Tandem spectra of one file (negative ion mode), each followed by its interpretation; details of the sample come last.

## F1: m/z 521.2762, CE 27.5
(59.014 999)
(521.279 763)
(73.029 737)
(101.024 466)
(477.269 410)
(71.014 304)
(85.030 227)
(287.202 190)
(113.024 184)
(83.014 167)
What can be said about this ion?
Tentative composition C28H41O9-.
Peak assignments: 521.279 C28H41O9- precursor; 287.202 C19H27O2-; 113.024 C5H5O3-; 101.024 C4H5O3-; 85.030 C4H5O2-; 83.014 C4H3O2-; 73.029 C3H5O2-; 71.014 C3H3O2-; 59.014 C2H3O2-

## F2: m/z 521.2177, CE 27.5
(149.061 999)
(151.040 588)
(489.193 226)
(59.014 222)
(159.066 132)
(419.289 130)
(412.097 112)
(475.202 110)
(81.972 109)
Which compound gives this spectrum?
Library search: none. Tentative formulas, best first: C30H33O8- (score 0.85, explains 69%). Top candidate: [M-H]- of C30H34O8. Assuming C30H33O8-: peaks explained: 489.193 C29H29O7-, 159.066 C7H11O4-, 151.040 C8H7O3-, 149.061 C9H9O2-, 59.014 C2H3O2-. Mass differences fit CH4O to 489.193.

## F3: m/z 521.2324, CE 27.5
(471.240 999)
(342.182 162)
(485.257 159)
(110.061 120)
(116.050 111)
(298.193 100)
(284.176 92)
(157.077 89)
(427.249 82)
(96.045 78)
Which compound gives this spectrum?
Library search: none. Formula: undetermined. Mass differences fit HCl to 485.257. By mass alone: 116.050 C8H6N-, 96.045 C5H6NO-.

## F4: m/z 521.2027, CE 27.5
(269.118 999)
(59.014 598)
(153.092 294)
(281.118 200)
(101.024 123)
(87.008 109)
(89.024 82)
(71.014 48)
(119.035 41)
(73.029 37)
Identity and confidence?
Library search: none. Tentative formulas, best first: C20H34N4O10P- (score 0.17, explains 93%). By mass alone: 101.024 C4H5O3-, 89.024 C3H5O3-, 87.008 C3H3O3-, 59.014 C2H3O2-.

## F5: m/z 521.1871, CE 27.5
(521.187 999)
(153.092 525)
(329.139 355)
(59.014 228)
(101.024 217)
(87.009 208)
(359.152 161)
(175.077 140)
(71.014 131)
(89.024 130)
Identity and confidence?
C22H33O14-; most likely C22H34O14 as [M-H]-. No structure assigned.
Peak assignments: 521.187 C22H33O14- precursor; 359.152 C20H23O6- (loss of C2H10O8); 329.139 C19H21O5- (loss of C3H12O9); 175.077 C11H11O2-; 153.092 C9H13O2-; 101.024 C4H5O3-; 89.024 C3H5O3-; 87.009 C3H3O3-; 71.014 C3H3O2-; 59.014 C2H3O2-

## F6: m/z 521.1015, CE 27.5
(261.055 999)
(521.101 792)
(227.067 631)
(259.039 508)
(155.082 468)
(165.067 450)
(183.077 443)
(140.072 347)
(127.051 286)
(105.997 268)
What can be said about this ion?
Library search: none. Formula: undetermined. By mass alone: 155.082 C7H11N2O2-, 140.072 C7H10NO2-, 127.051 C5H7N2O2-.

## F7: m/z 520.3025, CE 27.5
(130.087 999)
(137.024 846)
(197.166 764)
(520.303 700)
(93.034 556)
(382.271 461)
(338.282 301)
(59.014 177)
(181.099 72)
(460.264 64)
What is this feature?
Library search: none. Tentative formulas, best first: C27H42N3O7- (score 0.40, explains 93%). By mass alone: 130.087 C6H12NO2-, 93.034 C6H5O-, 59.014 C2H3O2-.

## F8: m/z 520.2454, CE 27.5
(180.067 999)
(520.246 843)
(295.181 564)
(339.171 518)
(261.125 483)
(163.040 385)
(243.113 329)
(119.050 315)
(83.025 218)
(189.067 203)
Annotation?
Tentative composition C29H34N3O6-.
Peak assignments: 520.246 C29H34N3O6- precursor; 339.171 C20H23N2O3- (loss of C9H11NO3); 295.181 C19H23N2O-; 261.125 C14H17N2O3-; 189.067 C10H9N2O2-; 180.067 C9H10NO3-; 163.040 C9H7O3-; 119.050 C8H7O-; 83.025 C3H3N2O-

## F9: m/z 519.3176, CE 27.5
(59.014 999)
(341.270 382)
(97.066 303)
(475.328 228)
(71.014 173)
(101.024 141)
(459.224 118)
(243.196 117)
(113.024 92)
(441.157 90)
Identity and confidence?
Tentative composition C26H47O10-.
Peak assignments: 475.328 C25H47O8- (loss of CO2); 341.270 C20H37O4- (loss of C6H10O6); 243.196 C14H27O3-; 113.024 C5H5O3-; 101.024 C4H5O3-; 97.066 C6H9O-; 71.014 C3H3O2-; 59.014 C2H3O2-

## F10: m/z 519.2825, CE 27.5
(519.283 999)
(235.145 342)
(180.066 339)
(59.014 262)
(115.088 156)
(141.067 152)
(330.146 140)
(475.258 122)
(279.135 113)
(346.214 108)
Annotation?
Tentative composition C26H39N4O7-.
Peak assignments: 519.283 C26H39N4O7- precursor; 475.258 C24H35N4O6- (loss of C2H4O); 346.214 C19H28N3O3- (loss of C7H11NO4); 330.146 C17H20N3O4- (loss of C9H19NO3); 279.135 C14H19N2O4-; 235.145 C13H19N2O2-; 180.066 C9H10NO3-; 141.067 C6H9N2O2-; 115.088 C5H11N2O-; 59.014 C2H3O2-

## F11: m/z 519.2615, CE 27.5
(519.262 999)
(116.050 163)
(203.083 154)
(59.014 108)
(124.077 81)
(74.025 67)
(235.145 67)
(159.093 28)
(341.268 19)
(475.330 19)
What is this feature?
Tentative composition C29H35N4O5-.
Peak assignments: 519.262 C29H35N4O5- precursor; 235.145 C13H19N2O2-; 203.083 C11H11N2O2-; 159.093 C10H11N2-; 124.077 C7H10NO-; 116.050 C8H6N-; 74.025 C2H4NO2-; 59.014 C2H3O2-

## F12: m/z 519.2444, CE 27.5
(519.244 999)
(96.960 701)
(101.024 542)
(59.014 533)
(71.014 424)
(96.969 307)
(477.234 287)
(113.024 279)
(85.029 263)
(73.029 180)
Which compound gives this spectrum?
C24H39O12-; most likely C24H40O12 as [M-H]-. No structure assigned.
Peak assignments: 519.244 C24H39O12- precursor; 477.234 C22H37O11- (loss of C2H2O); 113.024 C5H5O3-; 101.024 C4H5O3-; 85.029 C4H5O2-; 73.029 C3H5O2-; 71.014 C3H3O2-; 59.014 C2H3O2-

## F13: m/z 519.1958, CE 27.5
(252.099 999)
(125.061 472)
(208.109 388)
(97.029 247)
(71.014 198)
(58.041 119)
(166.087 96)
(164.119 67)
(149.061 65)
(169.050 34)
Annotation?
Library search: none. Tentative formulas, best first: C20H31N4O12- (score 0.08, explains 87%). By mass alone: 164.119 C9H14N3-, 97.029 C5H5O2-, 71.014 C3H3O2-.

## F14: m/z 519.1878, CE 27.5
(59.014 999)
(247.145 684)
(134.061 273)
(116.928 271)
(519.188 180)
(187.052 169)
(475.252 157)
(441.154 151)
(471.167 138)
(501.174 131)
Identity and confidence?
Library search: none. Formula: undetermined. By mass alone: 59.014 C2H3O2-.

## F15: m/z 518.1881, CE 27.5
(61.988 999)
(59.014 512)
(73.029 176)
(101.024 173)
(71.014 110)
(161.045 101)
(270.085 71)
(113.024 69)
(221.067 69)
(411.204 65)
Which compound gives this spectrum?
Tentative composition C22H32NO13-.
Peak assignments: 411.204 C21H31O8- (loss of CHNO5); 221.067 C8H13O7-; 161.045 C6H9O5-; 113.024 C5H5O3-; 101.024 C4H5O3-; 73.029 C3H5O2-; 71.014 C3H3O2-; 59.014 C2H3O2-

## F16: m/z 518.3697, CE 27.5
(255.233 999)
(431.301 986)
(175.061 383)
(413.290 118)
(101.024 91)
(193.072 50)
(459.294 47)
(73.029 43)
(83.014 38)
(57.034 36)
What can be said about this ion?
Tentative composition C27H52NO8-.
Peak assignments: 431.301 C23H43O7- (loss of C4H9NO); 255.233 C16H31O2-; 193.072 C7H13O6-; 175.061 C7H11O5-; 101.024 C4H5O3-; 73.029 C3H5O2-

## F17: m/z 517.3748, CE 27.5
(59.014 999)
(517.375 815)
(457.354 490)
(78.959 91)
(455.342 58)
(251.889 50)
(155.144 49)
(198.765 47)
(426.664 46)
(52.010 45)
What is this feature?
Tentative composition C28H53O8-.
Peak assignments: 517.375 C28H53O8- precursor; 457.354 C26H49O6- (loss of C2H4O2); 155.144 C10H19O-; 59.014 C2H3O2-

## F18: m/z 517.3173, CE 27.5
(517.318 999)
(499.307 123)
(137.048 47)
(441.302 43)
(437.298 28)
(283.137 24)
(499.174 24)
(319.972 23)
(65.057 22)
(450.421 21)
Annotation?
C30H45O7-; most likely C30H46O7 as [M-H]-. No structure assigned.

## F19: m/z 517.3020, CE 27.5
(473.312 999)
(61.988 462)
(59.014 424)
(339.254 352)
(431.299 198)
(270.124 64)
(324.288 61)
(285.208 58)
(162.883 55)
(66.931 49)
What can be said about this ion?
Tentative composition C26H45O10-.
Peak assignments: 473.312 C25H45O8- (loss of CO2); 339.254 C20H35O4- (loss of C6H10O6); 285.208 C16H29O4-; 59.014 C2H3O2-

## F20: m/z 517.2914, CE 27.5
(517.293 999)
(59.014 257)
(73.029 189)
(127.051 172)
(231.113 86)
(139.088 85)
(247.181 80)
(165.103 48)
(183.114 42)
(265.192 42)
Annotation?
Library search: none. Tentative formulas, best first: C28H41N2O7- (score 0.31, explains 89%). By mass alone: 139.088 C7H11N2O-, 127.051 C5H7N2O2-, 73.029 C3H5O2-, 59.014 C2H3O2-.

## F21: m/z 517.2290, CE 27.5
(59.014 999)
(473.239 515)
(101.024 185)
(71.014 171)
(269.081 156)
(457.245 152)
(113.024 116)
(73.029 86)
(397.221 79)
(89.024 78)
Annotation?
C24H37O12-; most likely C24H38O12 as [M-H]-. No structure assigned.
Peak assignments: 473.239 C23H37O10- (loss of CO2); 113.024 C5H5O3-; 101.024 C4H5O3-; 89.024 C3H5O3-; 73.029 C3H5O2-; 71.014 C3H3O2-; 59.014 C2H3O2-

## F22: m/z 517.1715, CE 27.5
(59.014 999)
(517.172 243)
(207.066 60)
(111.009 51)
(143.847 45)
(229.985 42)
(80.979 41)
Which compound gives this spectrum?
Tentative composition C26H29O11-.
Peak assignments: 517.172 C26H29O11- precursor; 207.066 C11H11O4-; 111.009 C5H3O3-; 59.014 C2H3O2-

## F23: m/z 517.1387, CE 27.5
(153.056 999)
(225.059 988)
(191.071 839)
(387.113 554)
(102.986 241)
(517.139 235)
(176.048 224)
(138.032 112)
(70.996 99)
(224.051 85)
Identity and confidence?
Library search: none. Tentative formulas, best first: C22H29O12S- (score 0.30, explains 94%). By mass alone: 153.056 C8H9O3-.

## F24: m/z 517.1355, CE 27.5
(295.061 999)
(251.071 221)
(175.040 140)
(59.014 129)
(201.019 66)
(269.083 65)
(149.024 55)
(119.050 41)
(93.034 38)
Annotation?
C25H25O12-; most likely C25H26O12 as [M-H]-. No structure assigned.
Peak assignments: 295.061 C17H11O5-; 269.083 C16H13O4-; 251.071 C16H11O3-; 175.040 C10H7O3-; 149.024 C8H5O3-; 119.050 C8H7O-; 59.014 C2H3O2-

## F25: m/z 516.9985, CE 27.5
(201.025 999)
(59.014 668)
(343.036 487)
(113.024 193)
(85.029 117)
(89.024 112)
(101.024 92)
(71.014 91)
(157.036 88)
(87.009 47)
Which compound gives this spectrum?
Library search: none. Formula: undetermined. By mass alone: 113.024 C5H5O3-, 101.024 C4H5O3-, 89.024 C3H5O3-, 85.029 C4H5O2-, 71.014 C3H3O2-, 59.014 C2H3O2-.

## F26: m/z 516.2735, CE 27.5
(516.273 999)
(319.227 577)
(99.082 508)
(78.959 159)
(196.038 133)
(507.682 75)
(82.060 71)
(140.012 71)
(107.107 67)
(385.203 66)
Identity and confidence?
Tentative composition C25H43NO8P-.
Peak assignments: 516.273 C25H43NO8P- precursor; 385.203 C23H29O5- (loss of C2H14NO3P); 319.227 C20H31O3- (loss of C5H12NO5P); 196.038 C5H11NO5P-; 140.012 C2H7NO4P-; 99.082 C6H11O-; 78.959 O3P-

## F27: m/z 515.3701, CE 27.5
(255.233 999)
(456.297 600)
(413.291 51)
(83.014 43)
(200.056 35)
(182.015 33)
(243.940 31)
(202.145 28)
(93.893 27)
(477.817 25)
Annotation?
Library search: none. Tentative formulas, best first: C27H51N2O7- (score 0.77, explains 70%). Assuming C27H51N2O7-: fragments: 456.297 C24H42NO7-, 413.291 C23H41O6-, 255.233 C16H31O2-, 83.014 C4H3O2-. Mass differences fit C3H9N to 456.297.

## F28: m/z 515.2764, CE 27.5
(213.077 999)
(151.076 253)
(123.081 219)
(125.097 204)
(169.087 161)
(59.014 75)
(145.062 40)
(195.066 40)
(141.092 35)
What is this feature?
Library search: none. Formula: undetermined. By mass alone: 125.097 C8H13O-, 123.081 C8H11O-, 59.014 C2H3O2-.

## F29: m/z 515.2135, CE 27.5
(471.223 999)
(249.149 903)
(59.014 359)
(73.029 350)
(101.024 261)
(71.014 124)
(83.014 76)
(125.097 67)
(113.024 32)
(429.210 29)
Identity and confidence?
C24H35O12-; most likely C24H36O12 as [M-H]-. No structure assigned.
Peak assignments: 249.149 C15H21O3-; 125.097 C8H13O-; 101.024 C4H5O3-; 83.014 C4H3O2-; 73.029 C3H5O2-; 71.014 C3H3O2-; 59.014 C2H3O2-

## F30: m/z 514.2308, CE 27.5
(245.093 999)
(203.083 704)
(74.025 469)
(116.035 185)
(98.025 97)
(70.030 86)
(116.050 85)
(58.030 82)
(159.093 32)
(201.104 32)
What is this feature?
Tentative composition C25H32N5O7-.
Peak assignments: 245.093 C13H13N2O3-; 203.083 C11H11N2O2-; 116.050 C8H6N-; 116.035 C4H6NO3-; 98.025 C4H4NO2-; 74.025 C2H4NO2-; 70.030 C3H4NO-; 58.030 C2H4NO-

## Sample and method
Organism listed for the study: Selaginella moellendorffii
MS platform: Q Exactive
Data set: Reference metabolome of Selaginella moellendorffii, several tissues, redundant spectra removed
